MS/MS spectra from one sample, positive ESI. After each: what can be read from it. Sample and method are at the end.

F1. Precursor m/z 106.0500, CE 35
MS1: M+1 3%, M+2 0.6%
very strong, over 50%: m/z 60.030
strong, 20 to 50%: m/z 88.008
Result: Tentative composition C3H8NO3+. A better scan would help confirm this. Much of the strong signal is not assigned to this ion. Eluted at 343 s.

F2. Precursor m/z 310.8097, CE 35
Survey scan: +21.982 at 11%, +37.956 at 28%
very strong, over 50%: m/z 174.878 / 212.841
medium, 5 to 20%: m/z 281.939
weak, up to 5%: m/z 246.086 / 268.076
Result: Likely inorganic or metal-containing ion. Estimated probability 0.65. Eluted at 320 s.

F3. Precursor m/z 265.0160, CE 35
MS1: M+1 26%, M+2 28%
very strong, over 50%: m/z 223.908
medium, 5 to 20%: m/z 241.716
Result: Likely inorganic or metal-containing ion. A better scan would help confirm this. Estimated probability 0.78. Eluted at 304 s.

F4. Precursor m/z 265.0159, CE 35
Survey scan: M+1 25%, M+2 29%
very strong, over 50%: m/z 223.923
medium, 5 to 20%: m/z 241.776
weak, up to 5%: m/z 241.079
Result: Likely inorganic or metal-containing ion. A better scan would help confirm this. Estimated probability 0.78. Eluted at 287 s.

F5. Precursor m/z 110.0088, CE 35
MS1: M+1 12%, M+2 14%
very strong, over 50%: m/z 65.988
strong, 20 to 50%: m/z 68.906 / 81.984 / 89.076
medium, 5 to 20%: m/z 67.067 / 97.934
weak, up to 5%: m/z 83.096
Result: Likely inorganic or metal-containing ion. A better scan would help confirm this. Estimated probability 0.78. Eluted at 299 s.

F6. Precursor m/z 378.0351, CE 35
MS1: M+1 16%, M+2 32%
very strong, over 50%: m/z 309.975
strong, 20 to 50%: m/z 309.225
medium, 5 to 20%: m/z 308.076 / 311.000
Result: Likely inorganic or metal-containing ion. A better scan would help confirm this. Estimated probability 0.78. Eluted at 315 s.

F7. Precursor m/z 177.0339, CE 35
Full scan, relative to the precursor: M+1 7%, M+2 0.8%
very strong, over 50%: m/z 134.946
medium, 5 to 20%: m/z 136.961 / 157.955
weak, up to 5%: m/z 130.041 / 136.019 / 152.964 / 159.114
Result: Likely inorganic or metal-containing ion. Estimated probability 0.80. Eluted at 246 s.

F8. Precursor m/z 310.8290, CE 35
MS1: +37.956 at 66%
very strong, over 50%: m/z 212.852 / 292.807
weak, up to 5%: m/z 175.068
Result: Likely inorganic or metal-containing ion. Estimated probability 0.65. Eluted at 340 s.

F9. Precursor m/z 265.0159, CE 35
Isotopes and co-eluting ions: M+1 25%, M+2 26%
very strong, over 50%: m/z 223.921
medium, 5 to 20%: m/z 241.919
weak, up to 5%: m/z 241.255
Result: Likely inorganic or metal-containing ion. Estimated probability 0.80. Eluted at 285 s.

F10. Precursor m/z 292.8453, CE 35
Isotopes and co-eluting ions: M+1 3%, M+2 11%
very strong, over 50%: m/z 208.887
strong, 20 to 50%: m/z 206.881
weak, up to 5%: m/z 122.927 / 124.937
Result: Likely inorganic or metal-containing ion. Estimated probability 0.65. Eluted at 336 s.

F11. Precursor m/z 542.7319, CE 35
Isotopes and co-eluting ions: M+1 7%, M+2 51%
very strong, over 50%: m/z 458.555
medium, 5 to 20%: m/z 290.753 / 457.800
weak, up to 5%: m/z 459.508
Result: Likely inorganic or metal-containing ion. Estimated probability 0.65. Eluted at 333 s.

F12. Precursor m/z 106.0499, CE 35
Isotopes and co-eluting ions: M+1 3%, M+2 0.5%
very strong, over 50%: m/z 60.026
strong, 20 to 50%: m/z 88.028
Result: Tentative composition C3H8NO3+. Much of the strong signal is not assigned to this ion. Eluted at 344 s.

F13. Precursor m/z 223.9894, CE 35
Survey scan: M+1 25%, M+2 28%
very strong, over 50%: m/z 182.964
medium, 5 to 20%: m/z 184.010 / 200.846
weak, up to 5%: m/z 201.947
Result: Likely inorganic or metal-containing ion. Estimated probability 0.80. Eluted at 298 s.

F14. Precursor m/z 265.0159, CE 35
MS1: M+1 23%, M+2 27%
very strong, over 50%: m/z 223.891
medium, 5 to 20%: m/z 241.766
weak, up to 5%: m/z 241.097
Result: Likely inorganic or metal-containing ion. A better scan would help confirm this. Estimated probability 0.78. Eluted at 290 s.

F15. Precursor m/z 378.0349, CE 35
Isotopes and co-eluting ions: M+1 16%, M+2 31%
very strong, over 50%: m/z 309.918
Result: Likely inorganic or metal-containing ion. A better scan would help confirm this. Estimated probability 0.78. Eluted at 311 s.

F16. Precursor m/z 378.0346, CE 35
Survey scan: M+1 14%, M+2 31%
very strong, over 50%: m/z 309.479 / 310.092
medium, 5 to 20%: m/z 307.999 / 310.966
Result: Likely inorganic or metal-containing ion. A better scan would help confirm this. Estimated probability 0.78. Eluted at 253 s.

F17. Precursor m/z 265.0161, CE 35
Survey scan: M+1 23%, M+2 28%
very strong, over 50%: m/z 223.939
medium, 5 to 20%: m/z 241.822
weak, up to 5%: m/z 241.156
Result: Likely inorganic or metal-containing ion. Estimated probability 0.80. Eluted at 303 s.

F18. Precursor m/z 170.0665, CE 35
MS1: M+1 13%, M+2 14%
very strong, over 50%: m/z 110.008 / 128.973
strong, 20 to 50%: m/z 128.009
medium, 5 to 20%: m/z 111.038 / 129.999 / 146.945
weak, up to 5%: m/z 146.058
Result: Probably not a sample metabolite as such: magnesium adduct ion, MgC7H11N2Na+. A better scan would help confirm this. Estimated probability 0.72. Eluted at 292 s.

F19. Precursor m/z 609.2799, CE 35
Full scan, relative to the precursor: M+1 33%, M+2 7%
very strong, over 50%: m/z 397.233 [C20H33N2O6+] / 398.251 / 448.215 / 449.248
strong, 20 to 50%: m/z 578.305
medium, 5 to 20%: m/z 195.072 / 196.205 [C13H26N+] / 236.182 / 365.254 / 366.294 / 368.320 / 369.318 / 436.233 [C23H34NO7+ loss of C10H7NO2] / 437.240 / 577.186 / 592.197
weak, up to 5%: m/z 224.090 / 435.409
Result: Tentative composition C33H41N2O9+. A better scan would help confirm this. Estimated probability 0.88. Eluted at 273 s.

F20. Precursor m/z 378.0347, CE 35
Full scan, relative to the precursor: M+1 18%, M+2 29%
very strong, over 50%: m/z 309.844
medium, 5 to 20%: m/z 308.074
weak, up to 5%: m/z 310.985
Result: Likely inorganic or metal-containing ion. A better scan would help confirm this. Estimated probability 0.78. Eluted at 276 s.

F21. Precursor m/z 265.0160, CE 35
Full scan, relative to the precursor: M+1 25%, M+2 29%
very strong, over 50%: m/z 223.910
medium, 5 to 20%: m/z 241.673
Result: Likely inorganic or metal-containing ion. A better scan would help confirm this. Estimated probability 0.78. Eluted at 298 s.

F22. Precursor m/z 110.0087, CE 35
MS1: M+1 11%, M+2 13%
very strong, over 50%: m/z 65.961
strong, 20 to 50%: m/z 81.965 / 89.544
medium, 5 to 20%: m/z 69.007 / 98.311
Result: Likely inorganic or metal-containing ion. A better scan would help confirm this. Estimated probability 0.78. Eluted at 279 s.

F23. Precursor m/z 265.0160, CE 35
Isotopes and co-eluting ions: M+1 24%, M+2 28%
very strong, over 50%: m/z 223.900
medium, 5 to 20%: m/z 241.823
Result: Likely inorganic or metal-containing ion. A better scan would help confirm this. Estimated probability 0.78. Eluted at 301 s.

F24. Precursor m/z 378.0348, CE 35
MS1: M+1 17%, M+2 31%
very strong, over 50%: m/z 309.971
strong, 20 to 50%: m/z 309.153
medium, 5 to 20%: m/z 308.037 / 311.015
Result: Likely inorganic or metal-containing ion. A better scan would help confirm this. Estimated probability 0.78. Eluted at 274 s.

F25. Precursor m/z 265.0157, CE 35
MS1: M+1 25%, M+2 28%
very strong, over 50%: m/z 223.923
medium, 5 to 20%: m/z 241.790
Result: Likely inorganic or metal-containing ion. A better scan would help confirm this. Estimated probability 0.78. Eluted at 284 s.

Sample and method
Listed for the study as a whole: Jatropha curcas, blank sample
Instrument: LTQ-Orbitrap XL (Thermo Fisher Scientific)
Sample: tissue: fruit; isolate: KDRI2022_SE15_JC0002; dev stage: stage 2
Project: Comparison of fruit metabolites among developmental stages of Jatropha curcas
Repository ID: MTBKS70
